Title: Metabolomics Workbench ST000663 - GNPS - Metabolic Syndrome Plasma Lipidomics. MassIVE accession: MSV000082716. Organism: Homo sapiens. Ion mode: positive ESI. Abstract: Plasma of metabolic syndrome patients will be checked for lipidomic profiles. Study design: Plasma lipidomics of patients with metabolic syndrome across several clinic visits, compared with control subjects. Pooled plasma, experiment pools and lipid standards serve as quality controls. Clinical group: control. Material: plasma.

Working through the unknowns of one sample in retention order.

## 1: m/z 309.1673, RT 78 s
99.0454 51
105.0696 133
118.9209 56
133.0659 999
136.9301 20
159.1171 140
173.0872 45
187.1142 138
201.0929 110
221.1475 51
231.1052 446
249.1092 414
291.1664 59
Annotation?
Tentative composition C17H25O5+. This scan alone may not settle the call. Confidence 0.67.

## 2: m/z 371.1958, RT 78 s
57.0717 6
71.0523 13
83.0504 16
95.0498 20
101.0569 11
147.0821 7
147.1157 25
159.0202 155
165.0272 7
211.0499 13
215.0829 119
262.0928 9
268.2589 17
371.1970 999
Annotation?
Reads as metal adduct ion. Confidence 0.51.

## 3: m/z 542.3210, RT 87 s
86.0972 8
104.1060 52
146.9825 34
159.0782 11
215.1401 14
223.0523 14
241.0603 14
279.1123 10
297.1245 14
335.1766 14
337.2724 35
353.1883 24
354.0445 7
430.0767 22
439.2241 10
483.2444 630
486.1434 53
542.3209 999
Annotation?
The ion is C26H50NNaO7P+. This scan alone may not settle the call.

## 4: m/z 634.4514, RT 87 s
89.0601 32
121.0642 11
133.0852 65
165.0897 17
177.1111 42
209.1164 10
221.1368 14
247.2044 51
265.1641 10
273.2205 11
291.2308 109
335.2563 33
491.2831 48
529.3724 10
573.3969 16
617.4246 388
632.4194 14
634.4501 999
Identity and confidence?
Mass differences fit NH3 to 617.4246. Assigned ions: 617.4246 C33H61O10+, 291.2308 C19H31O2+. [M+NH4]+ of C33H60O10; best candidate, uncertain: Nonoxynol-9, CCCCCCCCCc1ccc(OCCOCCOCCOCCOCCOCCOCCOCCOCCO)cc1. Class: Phenol ethers. Confidence 0.64.
Possible structures for C33H60O10 [M+NH4]+ (probability): Nonoxynol-9, CCCCCCCCCc1ccc(OCCOCCOCCOCCOCCOCCOCCOCCOCCO)cc1, p=64%; CCC(C)CCC(CC)c1ccc(OCCOCCOCCOCCOCCOCCOCCOCCOCCO)cc1, p=7%; CCC(C)CC(C)(CC)c1ccc(OCCOCCOCCOCCOCCOCCOCCOCCOCCO)cc1, p=6%; CCCCCCC(C)(C)c1ccc(OCCOCCOCCOCCOCCOCCOCCOCCOCCO)cc1, p=4%; not listed, p=19%

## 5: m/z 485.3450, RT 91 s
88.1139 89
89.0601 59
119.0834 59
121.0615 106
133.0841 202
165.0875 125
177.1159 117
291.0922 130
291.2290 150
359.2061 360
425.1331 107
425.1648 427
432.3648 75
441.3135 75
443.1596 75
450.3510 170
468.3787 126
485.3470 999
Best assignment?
The ion is C27H49O7+. This scan alone may not settle the call.

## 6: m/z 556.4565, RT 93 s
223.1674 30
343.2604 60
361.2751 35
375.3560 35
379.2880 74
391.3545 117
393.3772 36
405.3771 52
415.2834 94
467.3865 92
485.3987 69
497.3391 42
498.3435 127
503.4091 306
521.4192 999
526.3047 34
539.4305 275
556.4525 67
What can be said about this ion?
Mass differences fit NH3 to 539.4305, H2O + NH3 to 521.4192. Tentative composition C32H62NO6+. Confidence 0.59.
Possible structures for C32H58O6 [M+NH4]+ (probability): 13,20-dioxodotriacontanedioic acid, O=C(O)CCCCCCCCCCCC(=O)CCCCCCC(=O)CCCCCCCCCCCC(=O)O, p=34%; not listed, p=66%

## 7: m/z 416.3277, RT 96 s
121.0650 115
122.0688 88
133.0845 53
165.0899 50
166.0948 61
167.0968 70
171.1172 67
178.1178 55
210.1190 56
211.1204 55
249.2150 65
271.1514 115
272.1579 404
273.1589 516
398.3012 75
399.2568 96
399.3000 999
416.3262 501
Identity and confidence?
Tentative composition C23H44NO5+. The selected precursor is its M+2 isotope peak. Confidence 0.85.

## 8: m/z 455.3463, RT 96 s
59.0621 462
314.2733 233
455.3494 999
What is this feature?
Tentative composition C25H47N2O5+. Another ion of the same compound would help confirm this.

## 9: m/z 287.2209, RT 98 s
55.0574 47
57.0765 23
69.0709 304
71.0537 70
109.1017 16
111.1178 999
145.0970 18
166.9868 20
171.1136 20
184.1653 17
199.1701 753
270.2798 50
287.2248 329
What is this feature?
[M+H]+ of C16H30O4, probably 2,2,4-Trimethyl-1,3-pentadienol diisobutyrate, CC(C)C(=O)OCC(C)(C)C(OC(=O)C(C)C)C(C)C. Class: Carboxylic acids and derivatives. Confidence 0.89.
Possible structures for C16H30O4 [M+H]+ (probability): 2,2,4-Trimethyl-1,3-pentadienol diisobutyrate, CC(C)C(=O)OCC(C)(C)C(OC(=O)C(C)C)C(C)C, p=89%; not listed, p=11%

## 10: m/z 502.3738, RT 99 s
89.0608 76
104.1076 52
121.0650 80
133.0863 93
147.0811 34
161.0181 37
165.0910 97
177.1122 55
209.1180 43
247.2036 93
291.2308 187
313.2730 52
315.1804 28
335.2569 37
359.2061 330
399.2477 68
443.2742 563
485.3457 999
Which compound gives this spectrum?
Fragment formulas: 485.3457 C27H49O7+, 359.2061 C18H31O7+, 165.0910 C10H13O2+, 121.0650 C8H9O+. Tentative composition C27H52NO7+. Confidence 0.52.
Possible structures for C27H48O7 [M+NH4]+ (probability): CCCCCCCCCc1ccc(OCCOCCOCCOCCOCCOCCO)cc1, p=38%; not listed, p=62%

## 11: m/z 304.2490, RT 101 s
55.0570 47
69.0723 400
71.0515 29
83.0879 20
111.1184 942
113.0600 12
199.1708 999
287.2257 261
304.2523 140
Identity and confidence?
Tentative composition C16H34NO4+. Another ion of the same compound would help confirm this.

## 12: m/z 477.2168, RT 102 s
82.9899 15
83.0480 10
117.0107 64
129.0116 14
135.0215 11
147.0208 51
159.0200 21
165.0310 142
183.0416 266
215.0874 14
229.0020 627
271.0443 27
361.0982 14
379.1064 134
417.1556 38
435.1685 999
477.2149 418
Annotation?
Tentative composition C22H39O7P2+. Class: Benzene and substituted derivatives. Confidence 0.74.

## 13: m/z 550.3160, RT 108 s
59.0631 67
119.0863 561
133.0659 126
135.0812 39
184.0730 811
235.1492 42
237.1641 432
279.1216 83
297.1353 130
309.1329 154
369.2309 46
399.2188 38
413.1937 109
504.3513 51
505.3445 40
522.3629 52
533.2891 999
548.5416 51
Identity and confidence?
Mass differences fit NH3 to 533.2891. By mass alone: 119.0863 C9H11+. Tentative formulas, best first: C33H44NO6+ (score 0.62, explains 80%).

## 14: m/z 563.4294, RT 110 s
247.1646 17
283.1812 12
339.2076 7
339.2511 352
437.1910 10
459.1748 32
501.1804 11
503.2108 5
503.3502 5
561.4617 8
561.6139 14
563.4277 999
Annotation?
Tentative composition C32H60NaO6+. Another ion of the same compound would help confirm this. Confidence 0.76.

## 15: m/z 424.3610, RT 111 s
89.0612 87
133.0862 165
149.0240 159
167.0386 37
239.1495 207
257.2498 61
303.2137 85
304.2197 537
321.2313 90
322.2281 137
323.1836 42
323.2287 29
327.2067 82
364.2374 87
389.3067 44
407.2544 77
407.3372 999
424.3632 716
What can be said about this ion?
Mass differences fit NH3 to 407.3372. Likely Laureth-5, CCCCCCCCCCCCOCCOCCOCCOCCOCCO or a close isomer (C22H46O6, [M+NH4]+). Class: Organooxygen compounds. Confidence 0.71.
Possible structures for C22H46O6 [M+NH4]+ (probability): Laureth-5, CCCCCCCCCCCCOCCOCCOCCOCCOCCO, p=71%; CCCCCCCC(C)CCCOCCOCCOCCOCCOCCO, p=4%; CCCCCCC(C)CCCCOCCOCCOCCOCCOCCO, p=4%; not listed, p=21%
